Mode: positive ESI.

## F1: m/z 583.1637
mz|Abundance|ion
107.9707|1|
109.0644|1|
140.0292|1|
150.1120|1|
167.0316|6|C6H8NaO4+
245.0635|10|C8H14NaO7+
322.2379|1|
361.0886|29|C16H18NaO8+
379.0992|52|C16H20NaO9+
583.1625|100|C24H32NaO15+ (precursor)
Assignment: [M+Na]+ of C24H32O15; a weak lead is COc1cc(C=CC(=O)OC2C(O)C(CO)OC2(CO)OC2OC(COC(C)=O)C(O)C(O)C2O)ccc1O or something close to it. Class: Cinnamic acids and derivatives. Confidence 0.52. It comes off at 4.1 min.
Candidates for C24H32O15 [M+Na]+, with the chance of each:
  COc1cc(C=CC(=O)OC2C(O)C(CO)OC2(CO)OC2OC(COC(C)=O)C(O)C(O)C2O)ccc1O (18%)
  COc1cc(C=CC(=O)OCC2OC(CO)(OC3OC(COC(C)=O)C(O)C(O)C3O)C(O)C2O)ccc1O (9%)
  COc1cc(C=CC(=O)OC2C(O)C(CO)OC2(CO)OC2OC(CO)C(O)C(O)C2OC(C)=O)ccc1O (in silico) (6%)
  something else (67%)

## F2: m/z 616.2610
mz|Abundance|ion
85.0800|3|
121.0283|18|C7H5O2+
139.0388|5|C7H7O3+
149.0594|15|C9H9O2+
153.0909|3|
161.0592|16|C10H9O2+
177.0546|26|C10H9O3+
181.0857|18|C10H13O3+
191.0702|17|C11H11O3+
193.0858|20|C11H13O3+
209.0806|100|C11H13O4+
247.0980|3|
265.0683|5|
283.0806|10|C13H15O7+
Assignment: [M+NH4]+ of C28H38O14; a weak lead is COc1cc(C=CCO)cc(OC)c1OC(CO)C(O)c1cc(OC)c(OC2OC(CO)C(O)C(O)C2O)c(OC)c1 or something close to it. Class: Lignan glycosides. Confidence 0.52. It comes off at 4.1 min.
Candidates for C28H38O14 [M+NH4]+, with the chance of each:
  COc1cc(C=CCO)cc(OC)c1OC(CO)C(O)c1cc(OC)c(OC2OC(CO)C(O)C(O)C2O)c(OC)c1 (11%)
  COc1cc(C(O)C(COC2OC(CO)C(O)C(O)C2O)Oc2c(OC)cc(C=CCO)cc2OC)cc(OC)c1O (9%)
  COc1cc(C(O)C(CO)Oc2c(OC)cc(C=CCOC3OC(CO)C(O)C(O)C3O)cc2OC)cc(OC)c1O (4%)
  COc1cc(C(O)C(COC2C(O)OC(CO)C(O)C2O)Oc2c(OC)cc(C=CCO)cc2OC)cc(OC)c1O (3%)
  something else (73%)

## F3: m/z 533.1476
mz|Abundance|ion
227.0522|52|C8H12NaO6+
329.0837|100|C12H18NaO9+
533.1469|45|C20H30NaO15+ (precursor)
Assignment: [M+Na]+ of C20H30O15; a weak lead is CC(=O)OCC1OC(OC2(COC(C)=O)OC(CO)C(O)C2O)C(OC(C)=O)C(O)C1OC(C)=O or something close to it. Class: Carboxylic acids and derivatives. Confidence 0.50. It comes off at 4.0 min.
Candidates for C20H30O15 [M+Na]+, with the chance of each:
  CC(=O)OCC1OC(OC2(COC(C)=O)OC(CO)C(O)C2O)C(OC(C)=O)C(O)C1OC(C)=O (11%)
  CC(=O)OCC1OC(OC2(COC(C)=O)OC(CO)C(O)C2O)C(OC(C)=O)C(OC(C)=O)C1O (11%)
  something else (78%)

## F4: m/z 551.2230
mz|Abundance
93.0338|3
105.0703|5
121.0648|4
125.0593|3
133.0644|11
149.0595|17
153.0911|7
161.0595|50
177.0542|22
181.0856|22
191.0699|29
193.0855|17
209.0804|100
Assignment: Formula candidates: C26H35N2O11+ (96% of fragment height); C22H41NaO12P+ (100% of fragment height); C29H36NaO9+ (96% of fragment height). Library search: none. It comes off at 4.1 min.

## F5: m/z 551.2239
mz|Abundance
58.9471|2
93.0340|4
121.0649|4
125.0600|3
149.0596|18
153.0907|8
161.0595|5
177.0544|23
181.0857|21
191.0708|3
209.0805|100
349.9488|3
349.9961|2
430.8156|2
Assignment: Formula candidates: C26H35N2O11+ (86% of fragment height); C29H36NaO9+ (86% of fragment height). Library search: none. It comes off at 4.1 min.

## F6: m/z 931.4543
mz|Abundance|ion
85.0287|23|C4H5O2+
91.0394|8|C3H7O3+
127.0389|11|C6H7O3+
145.0494|12|C6H9O4+
183.1374|14|C11H19O2+
227.1425|11|C16H19O+
245.1533|8|C16H21O2+
295.2044|8|C21H27O+
313.2162|11|C21H29O2+
331.2263|47|C21H31O3+
409.2718|15|
427.2834|38|C27H39O4+
445.2942|100|C27H41O5+
607.3483|13|C33H51O10+
Assignment: Likely formula C45H70O20 ([M+H]+, ion C45H71O20+). Class: Steroids and steroid derivatives. Confidence 0.82. It comes off at 4.1 min.

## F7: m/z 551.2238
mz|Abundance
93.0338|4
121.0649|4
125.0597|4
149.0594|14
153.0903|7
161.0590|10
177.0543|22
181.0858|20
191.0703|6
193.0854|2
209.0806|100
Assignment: Formula candidates: C29H36NaO9+ (97% of fragment height); C26H35N2O11+ (94% of fragment height). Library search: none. It comes off at 4.1 min.

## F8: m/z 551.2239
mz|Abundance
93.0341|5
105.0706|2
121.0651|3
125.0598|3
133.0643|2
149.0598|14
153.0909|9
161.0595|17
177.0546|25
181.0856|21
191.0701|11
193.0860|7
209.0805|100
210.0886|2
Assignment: Fragments with one fitting formula: 93.0341 C6H5O+. Formula candidates: C29H36NaO9+ (94% of fragment height); C26H35N2O11+ (97% of fragment height). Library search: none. It comes off at 4.1 min.

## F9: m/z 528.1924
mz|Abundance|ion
81.0338|2|
97.0287|17|C5H5O2+
99.0443|11|C5H7O2+
109.0285|100|C6H5O2+
127.0389|22|C6H7O3+
145.0493|30|C6H9O4+
169.0493|5|C8H9O4+
187.0600|2|
205.0704|56|C8H13O6+
229.0702|3|
Assignment: [M+NH4]+ of C20H30O15; a weak lead is CC(=O)OCC1OC(OC2(COC(C)=O)OC(CO)C(O)C2O)C(OC(C)=O)C(OC(C)=O)C1O or something close to it. Class: Carboxylic acids and derivatives. Confidence 0.51. It comes off at 4.0 min.
Candidates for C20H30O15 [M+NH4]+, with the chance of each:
  CC(=O)OCC1OC(OC2(COC(C)=O)OC(CO)C(O)C2O)C(OC(C)=O)C(OC(C)=O)C1O (22%)
  CC(=O)OC1C(OC2(CO)OC(CO)C(OC(C)=O)C2OC(C)=O)OC(CO)C(O)C1OC(C)=O (5%)
  CC(=O)OCC1OC(OC2OC(COC(C)=O)C(OC(C)=O)C(OC(C)=O)C2O)C(O)C(O)C1O (4%)
  something else (69%)

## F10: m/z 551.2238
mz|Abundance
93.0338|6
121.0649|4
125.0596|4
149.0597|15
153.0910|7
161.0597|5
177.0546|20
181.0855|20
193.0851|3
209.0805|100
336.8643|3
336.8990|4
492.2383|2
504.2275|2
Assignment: Fragments with one fitting formula: 93.0338 C6H5O+. Formula candidates: C26H35N2O11+ (80% of fragment height). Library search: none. It comes off at 4.1 min.

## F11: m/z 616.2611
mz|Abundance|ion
121.0290|11|C7H5O2+
139.0393|8|C7H7O3+
149.0598|13|C9H9O2+
161.0600|17|C10H9O2+
167.0706|16|C9H11O3+
177.0553|19|C10H9O3+
181.0854|22|C10H13O3+
191.0706|16|C11H11O3+
193.0860|13|C11H13O3+
209.0805|100|C11H13O4+
330.1103|7|
336.9040|8|
383.1507|16|
401.1606|12|
Assignment: [M+NH4]+ of C28H38O14; a weak lead is COc1cc(C(O)C(COC2OC(CO)C(O)C(O)C2O)Oc2c(OC)cc(C=CCO)cc2OC)cc(OC)c1O or something close to it. Confidence 0.52. It comes off at 4.0 min.

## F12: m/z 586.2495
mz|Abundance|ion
93.0339|4|C6H5O+
109.0288|5|C6H5O2+
149.0596|14|C9H9O2+
153.0911|7|C9H13O2+
161.0599|8|C10H9O2+
177.0546|19|C10H9O3+
181.0855|19|C10H13O3+
191.0696|11|C11H11O3+
193.0861|7|C11H13O3+
209.0805|100|C11H13O4+
Assignment: [M+NH4]+ of C27H36O13; a weak lead is Citrusin B, COc1cc(C(O)C(CO)Oc2c(OC)cc(C=CCO)cc2OC)ccc1OC1OC(CO)C(O)C(O)C1O or something close to it. Confidence 0.52. It comes off at 4.2 min.
Candidates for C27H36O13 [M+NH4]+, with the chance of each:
  Citrusin B, COc1cc(C(O)C(CO)Oc2c(OC)cc(C=CCO)cc2OC)ccc1OC1OC(CO)C(O)C(O)C1O (30%)
  Guaiacylglycerol beta-sinapyl ether 7-O-glucoside, COc1cc(C(OC2OC(CO)C(O)C(O)C2O)C(CO)Oc2c(OC)cc(C=CCO)cc2OC)ccc1O (11%)
  COc1cc(C(O)C(CO)Oc2c(OC)cc(C=CCOC3OC(CO)C(O)C(O)C3O)cc2OC)ccc1O (3%)
  something else (56%)

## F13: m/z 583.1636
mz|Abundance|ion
167.0304|6|
174.9898|3|
230.2075|2|
245.0628|10|C8H14NaO7+
304.2278|2|
361.0883|38|C16H18NaO8+
379.0990|48|C16H20NaO9+
583.1619|100|C24H32NaO15+ (precursor)
Assignment: [M+Na]+ of C24H32O15; a weak lead is COc1cc(C=CC(=O)OC2C(O)C(CO)OC2(CO)OC2OC(COC(C)=O)C(O)C(O)C2O)ccc1O or something close to it. Class: Cinnamic acids and derivatives. Confidence 0.52. It comes off at 4.0 min.
Candidates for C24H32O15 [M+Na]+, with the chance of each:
  COc1cc(C=CC(=O)OC2C(O)C(CO)OC2(CO)OC2OC(COC(C)=O)C(O)C(O)C2O)ccc1O (18%)
  COc1cc(C=CC(=O)OCC2OC(CO)(OC3OC(COC(C)=O)C(O)C(O)C3O)C(O)C2O)ccc1O (9%)
  COc1cc(C=CC(=O)OC2C(O)C(CO)OC2(CO)OC2OC(CO)C(O)C(O)C2OC(C)=O)ccc1O (in silico) (6%)
  something else (67%)

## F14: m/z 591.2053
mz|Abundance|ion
81.0344|3|C5H5O+
212.0363|3|
219.0634|4|C10H12NaO4+
225.9972|3|
232.0704|19|C11H13NaO4+•
336.8853|8|
336.9244|7|
351.1042|15|C15H20NaO8+
363.1042|5|C16H20NaO8+
365.1207|13|C16H22NaO8+
429.1478|17|
475.3153|4|
547.9816|4|
591.2040|100|C27H36NaO13+ (precursor)
Assignment: Likely formula C27H36O13 ([M+Na]+, ion C27H36NaO13+). Class: Organooxygen compounds. A better scan would help confirm this. Confidence 0.92. It comes off at 4.1 min.
Candidates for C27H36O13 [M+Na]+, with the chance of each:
  COc1cc(C(=O)C(CO)Oc2c(OC)cc(CCCO)cc2OC)ccc1OC1OC(CO)C(O)C(O)C1O (in silico) (17%)
  something else (83%)

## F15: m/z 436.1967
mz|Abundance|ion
93.0339|6|C6H5O+
121.0648|4|C8H9O+
125.0598|4|C7H9O2+
149.0596|18|C9H9O2+
153.0908|8|C9H13O2+
177.0544|26|C10H9O3+
181.0857|20|C10H13O3+
209.0805|100|C11H13O4+
Assignment: Likely formula C22H26O8 ([M+NH4]+, ion C22H30NO8+). Confidence 0.90. It comes off at 4.1 min.

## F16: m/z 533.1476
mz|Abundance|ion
227.0522|52|C8H12NaO6+
329.0836|100|C12H18NaO9+
533.1469|49|C20H30NaO15+ (precursor)
Assignment: [M+Na]+ of C20H30O15; a weak lead is CC(=O)OCC1OC(OC2(COC(C)=O)OC(CO)C(O)C2O)C(OC(C)=O)C(O)C1OC(C)=O or something close to it. Class: Carboxylic acids and derivatives. Confidence 0.50. It comes off at 4.0 min.
Candidates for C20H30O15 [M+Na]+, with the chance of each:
  CC(=O)OCC1OC(OC2(COC(C)=O)OC(CO)C(O)C2O)C(OC(C)=O)C(O)C1OC(C)=O (11%)
  CC(=O)OCC1OC(OC2(COC(C)=O)OC(CO)C(O)C2O)C(OC(C)=O)C(OC(C)=O)C1O (11%)
  something else (78%)

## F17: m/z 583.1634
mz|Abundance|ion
167.0309|7|C6H8NaO4+
236.1787|2|
245.0628|10|C8H14NaO7+
361.0886|38|C16H18NaO8+
379.0981|25|
583.1620|100|C24H32NaO15+ (precursor)
Assignment: [M+Na]+ of C24H32O15; a weak lead is COc1cc(C=CC(=O)OC2C(O)C(CO)OC2(CO)OC2OC(COC(C)=O)C(O)C(O)C2O)ccc1O or something close to it. Class: Cinnamic acids and derivatives. Confidence 0.52. It comes off at 4.0 min.
Candidates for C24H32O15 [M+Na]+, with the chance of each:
  COc1cc(C=CC(=O)OC2C(O)C(CO)OC2(CO)OC2OC(COC(C)=O)C(O)C(O)C2O)ccc1O (18%)
  COc1cc(C=CC(=O)OCC2OC(CO)(OC3OC(COC(C)=O)C(O)C(O)C3O)C(O)C2O)ccc1O (9%)
  COc1cc(C=CC(=O)OC2C(O)C(CO)OC2(CO)OC2OC(CO)C(O)C(O)C2OC(C)=O)ccc1O (in silico) (6%)
  something else (67%)

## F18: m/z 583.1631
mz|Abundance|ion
167.0310|7|C6H8NaO4+
177.0534|1|
217.0482|1|
245.0627|7|C8H14NaO7+
361.0885|27|C16H18NaO8+
379.0992|18|C16H20NaO9+
379.1481|1|
583.1624|100|C24H32NaO15+ (precursor)
Assignment: [M+Na]+ of C24H32O15; a weak lead is COc1cc(C=CC(=O)OC2C(O)C(CO)OC2(CO)OC2OC(COC(C)=O)C(O)C(O)C2O)ccc1O or something close to it. Class: Cinnamic acids and derivatives. Confidence 0.52. It comes off at 4.0 min.
Candidates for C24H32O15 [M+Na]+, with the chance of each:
  COc1cc(C=CC(=O)OC2C(O)C(CO)OC2(CO)OC2OC(COC(C)=O)C(O)C(O)C2O)ccc1O (18%)
  COc1cc(C=CC(=O)OCC2OC(CO)(OC3OC(COC(C)=O)C(O)C(O)C3O)C(O)C2O)ccc1O (9%)
  COc1cc(C=CC(=O)OC2C(O)C(CO)OC2(CO)OC2OC(CO)C(O)C(O)C2OC(C)=O)ccc1O (in silico) (6%)
  something else (67%)

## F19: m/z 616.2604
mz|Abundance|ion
93.0342|4|C6H5O+
121.0651|3|
149.0593|10|C9H9O2+
153.0907|7|C9H13O2+
161.0594|18|C10H9O2+
177.0543|15|C10H9O3+
181.0855|17|C10H13O3+
191.0699|16|C11H11O3+
193.0857|20|C11H13O3+
209.0805|100|C11H13O4+
336.9181|2|
Assignment: [M+NH4]+ of C28H38O14; a weak lead is COc1cc(C=CCO)cc(OC)c1OC(CO)C(O)c1cc(OC)c(OC2OC(CO)C(O)C(O)C2O)c(OC)c1 or something close to it. Class: Lignan glycosides. Confidence 0.52. It comes off at 4.2 min.
Candidates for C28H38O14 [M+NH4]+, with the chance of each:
  COc1cc(C=CCO)cc(OC)c1OC(CO)C(O)c1cc(OC)c(OC2OC(CO)C(O)C(O)C2O)c(OC)c1 (11%)
  COc1cc(C(O)C(COC2OC(CO)C(O)C(O)C2O)Oc2c(OC)cc(C=CCO)cc2OC)cc(OC)c1O (9%)
  COc1cc(C(O)C(CO)Oc2c(OC)cc(C=CCOC3OC(CO)C(O)C(O)C3O)cc2OC)cc(OC)c1O (4%)
  COc1cc(C(O)C(COC2C(O)OC(CO)C(O)C2O)Oc2c(OC)cc(C=CCO)cc2OC)cc(OC)c1O (3%)
  something else (73%)

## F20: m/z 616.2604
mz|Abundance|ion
149.0597|17|C9H9O2+
161.0594|15|C10H9O2+
167.0700|23|C9H11O3+
177.0544|23|C10H9O3+
181.0853|21|C10H13O3+
191.0702|13|C11H11O3+
193.0855|28|C11H13O3+
205.0858|10|C12H13O3+
209.0804|100|C11H13O4+
217.0849|11|
231.1002|8|
330.1089|9|
383.1501|28|
401.1590|14|
Assignment: [M+NH4]+ of C28H38O14; a weak lead is COc1cc(C(O)C(COC2OC(CO)C(O)C(O)C2O)Oc2c(OC)cc(C=CCO)cc2OC)cc(OC)c1O or something close to it. Confidence 0.52. It comes off at 4.0 min.

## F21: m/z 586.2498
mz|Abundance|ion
93.0338|4|C6H5O+
121.0648|2|
125.0597|3|
133.0282|2|
149.0595|17|C9H9O2+
153.0906|8|C9H13O2+
161.0596|9|C10H9O2+
177.0544|19|C10H9O3+
181.0855|24|C10H13O3+
191.0697|9|C11H11O3+
193.0858|6|C11H13O3+
209.0805|100|C11H13O4+
Assignment: [M+NH4]+ of C27H36O13; a weak lead is Citrusin B, COc1cc(C(O)C(CO)Oc2c(OC)cc(C=CCO)cc2OC)ccc1OC1OC(CO)C(O)C(O)C1O or something close to it. Confidence 0.52. It comes off at 4.1 min.
Candidates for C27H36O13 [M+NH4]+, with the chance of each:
  Citrusin B, COc1cc(C(O)C(CO)Oc2c(OC)cc(C=CCO)cc2OC)ccc1OC1OC(CO)C(O)C(O)C1O (30%)
  Guaiacylglycerol beta-sinapyl ether 7-O-glucoside, COc1cc(C(OC2OC(CO)C(O)C(O)C2O)C(CO)Oc2c(OC)cc(C=CCO)cc2OC)ccc1O (11%)
  COc1cc(C(O)C(CO)Oc2c(OC)cc(C=CCOC3OC(CO)C(O)C(O)C3O)cc2OC)ccc1O (3%)
  something else (56%)

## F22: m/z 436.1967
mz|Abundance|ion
93.0341|5|C6H5O+
121.0649|6|C8H9O+
125.0600|3|
149.0597|17|C9H9O2+
151.0388|10|C8H7O3+
153.0904|9|C9H13O2+
167.0700|3|
177.0545|25|C10H9O3+
181.0856|22|C10H13O3+
209.0806|100|C11H13O4+
Assignment: Likely formula C22H26O8 ([M+NH4]+, ion C22H30NO8+). Confidence 0.90. It comes off at 4.1 min.

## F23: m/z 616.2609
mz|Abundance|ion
121.0286|17|C7H5O2+
149.0596|16|C9H9O2+
155.1235|7|
161.0595|22|C10H9O2+
167.0705|10|C9H11O3+
177.0548|19|C10H9O3+
181.0860|20|C10H13O3+
191.0699|22|C11H11O3+
193.0856|20|C11H13O3+
205.0866|6|C12H13O3+
209.0805|100|C11H13O4+
217.0858|6|C13H13O3+
383.1501|12|
498.9134|7|
Assignment: [M+NH4]+ of C28H38O14; a weak lead is COc1cc(C(O)C(COC2OC(CO)C(O)C(O)C2O)Oc2c(OC)cc(C=CCO)cc2OC)cc(OC)c1O or something close to it. Confidence 0.52. It comes off at 4.0 min.

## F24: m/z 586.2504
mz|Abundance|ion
149.0597|17|C9H9O2+
153.0909|6|C9H13O2+
161.0596|7|C10H9O2+
177.0542|18|C10H9O3+
181.0853|17|C10H13O3+
191.0700|12|C11H11O3+
193.0863|8|C11H13O3+
209.0805|100|C11H13O4+
336.8745|7|
336.9106|4|
351.7738|3|
432.4076|3|
513.6509|3|
Assignment: [M+NH4]+ of C27H36O13; a weak lead is Citrusin B, COc1cc(C(O)C(CO)Oc2c(OC)cc(C=CCO)cc2OC)ccc1OC1OC(CO)C(O)C(O)C1O or something close to it. Confidence 0.52. It comes off at 4.1 min.
Candidates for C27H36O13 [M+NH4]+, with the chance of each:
  Citrusin B, COc1cc(C(O)C(CO)Oc2c(OC)cc(C=CCO)cc2OC)ccc1OC1OC(CO)C(O)C(O)C1O (30%)
  Guaiacylglycerol beta-sinapyl ether 7-O-glucoside, COc1cc(C(OC2OC(CO)C(O)C(O)C2O)C(CO)Oc2c(OC)cc(C=CCO)cc2OC)ccc1O (11%)
  COc1cc(C(O)C(CO)Oc2c(OC)cc(C=CCOC3OC(CO)C(O)C(O)C3O)cc2OC)ccc1O (3%)
  something else (56%)

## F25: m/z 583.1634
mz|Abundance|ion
93.0424|1|
93.8976|1|
167.0316|6|C6H8NaO4+
226.0042|1|
245.0628|7|C8H14NaO7+
361.0887|34|C16H18NaO8+
379.0994|47|C16H20NaO9+
393.9546|2|
583.1625|100|C24H32NaO15+ (precursor)
Assignment: [M+Na]+ of C24H32O15; a weak lead is COc1cc(C=CC(=O)OC2C(O)C(CO)OC2(CO)OC2OC(COC(C)=O)C(O)C(O)C2O)ccc1O or something close to it. Class: Cinnamic acids and derivatives. Confidence 0.52. It comes off at 4.0 min.
Candidates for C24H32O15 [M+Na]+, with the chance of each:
  COc1cc(C=CC(=O)OC2C(O)C(CO)OC2(CO)OC2OC(COC(C)=O)C(O)C(O)C2O)ccc1O (18%)
  COc1cc(C=CC(=O)OCC2OC(CO)(OC3OC(COC(C)=O)C(O)C(O)C3O)C(O)C2O)ccc1O (9%)
  COc1cc(C=CC(=O)OC2C(O)C(CO)OC2(CO)OC2OC(CO)C(O)C(O)C2OC(C)=O)ccc1O (in silico) (6%)
  something else (67%)

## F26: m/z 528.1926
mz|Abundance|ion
97.0287|16|C5H5O2+
99.0443|10|C5H7O2+
109.0286|100|C6H5O2+
127.0389|21|C6H7O3+
145.0494|27|C6H9O4+
169.0494|5|C8H9O4+
205.0704|53|C8H13O6+
229.0704|3|
Assignment: [M+NH4]+ of C20H30O15; a weak lead is CC(=O)OCC1OC(OC2(COC(C)=O)OC(CO)C(O)C2O)C(OC(C)=O)C(OC(C)=O)C1O or something close to it. Class: Carboxylic acids and derivatives. Confidence 0.51. It comes off at 4.0 min.
Candidates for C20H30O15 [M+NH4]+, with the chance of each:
  CC(=O)OCC1OC(OC2(COC(C)=O)OC(CO)C(O)C2O)C(OC(C)=O)C(OC(C)=O)C1O (22%)
  CC(=O)OC1C(OC2(CO)OC(CO)C(OC(C)=O)C2OC(C)=O)OC(CO)C(O)C1OC(C)=O (5%)
  CC(=O)OCC1OC(OC2OC(COC(C)=O)C(OC(C)=O)C(OC(C)=O)C2O)C(O)C(O)C1O (4%)
  something else (69%)

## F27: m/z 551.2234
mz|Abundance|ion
78.0482|2|
93.0340|3|
106.0412|3|
121.0653|3|
125.0596|3|
149.0594|14|C9H9O2+
153.0910|8|C9H13O2+
161.0598|6|C10H9O2+
177.0544|19|C10H9O3+
181.0853|17|C10H13O3+
191.0709|4|C11H11O3+
193.0853|4|C11H13O3+
209.0805|100|C11H13O4+
444.6659|3|
Assignment: Tentative composition C26H35N2O11+. This ion alone may not settle the call. Confidence 0.54. It comes off at 4.1 min.

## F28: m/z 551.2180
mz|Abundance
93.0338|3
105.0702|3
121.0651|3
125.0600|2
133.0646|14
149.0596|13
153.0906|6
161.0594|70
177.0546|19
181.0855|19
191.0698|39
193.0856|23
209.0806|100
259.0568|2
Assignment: Formula candidates: C33H31N2O6+ (91% of fragment height). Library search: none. It comes off at 4.2 min.

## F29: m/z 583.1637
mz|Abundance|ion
59.9098|4|
105.9763|6|
167.8162|5|
245.0622|8|C8H14NaO7+
267.1333|5|
310.9098|5|
361.0891|44|C16H18NaO8+
379.1000|27|C16H20NaO9+
423.5072|5|
461.6584|5|
509.8354|6|
575.3065|5|
583.1625|100|C24H32NaO15+ (precursor)
Assignment: Tentative composition C24H32NaO15+. A better scan would help confirm this. Confidence 0.72. It comes off at 4.1 min.
Candidates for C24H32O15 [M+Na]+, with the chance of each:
  COc1cc(C=CC(=O)OC2C(O)C(CO)OC2(CO)OC2OC(COC(C)=O)C(O)C(O)C2O)ccc1O (11%)
  COc1cc(C=CC(=O)OCC2OC(CO)(OC3OC(COC(C)=O)C(O)C(O)C3O)C(O)C2O)ccc1O (5%)
  COc1cc(C=CC(=O)OC2C(O)C(CO)OC2(COC(C)=O)OC2OC(CO)C(O)C(O)C2O)ccc1O (4%)
  something else (80%)

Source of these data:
Species: Hechtia texensis
Mass spectrometer: Orbitrap Fusion
Sample: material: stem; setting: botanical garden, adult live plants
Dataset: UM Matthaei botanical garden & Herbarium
Tags: Plant peptides
Repository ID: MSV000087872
